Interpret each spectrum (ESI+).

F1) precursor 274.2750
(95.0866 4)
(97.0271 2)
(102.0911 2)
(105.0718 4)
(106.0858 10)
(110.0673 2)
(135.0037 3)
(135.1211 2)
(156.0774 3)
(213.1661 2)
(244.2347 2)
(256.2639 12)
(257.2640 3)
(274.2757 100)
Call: Composition C16H36NO2+; not identified further. RT = 3.7 min.
Annotated peaks: 274.2757 C16H36NO2+ precursor; 256.2639 C16H34NO+; 106.0858 C4H12NO2+; 102.0911 C5H12NO+; 95.0866 C7H11+
Structure candidates, most likely first: Palmitic acid, CCCCCCCCCCCCCCCC(=O)O as [M+NH4]+ 0.30; Lauryldiethanolamine, CCCCCCCCCCCCN(CCO)CCO as [M+H]+ 0.13; Methyl pentadecanoate, CCCCCCCCCCCCCCC(=O)OC as [M+NH4]+ 0.06; none of these 0.51

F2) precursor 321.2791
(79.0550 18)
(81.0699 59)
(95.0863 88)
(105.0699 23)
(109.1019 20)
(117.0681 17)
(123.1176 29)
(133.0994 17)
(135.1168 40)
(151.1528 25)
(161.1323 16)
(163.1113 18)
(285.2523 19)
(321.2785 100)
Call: Composition C21H37O2+; not identified further. RT = 3.7 min

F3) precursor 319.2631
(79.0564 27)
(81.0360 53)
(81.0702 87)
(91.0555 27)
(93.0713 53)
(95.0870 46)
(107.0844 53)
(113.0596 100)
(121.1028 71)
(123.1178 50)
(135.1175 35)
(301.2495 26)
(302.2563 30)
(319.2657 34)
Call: Composition C21H35O2+; not identified further. RT = 3.8 min

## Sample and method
Sample origin: Homo sapiens
Acquired on: maXis
Sample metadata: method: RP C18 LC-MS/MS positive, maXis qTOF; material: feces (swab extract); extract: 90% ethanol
Study: AMG 500 antibiotics 09222016
Repository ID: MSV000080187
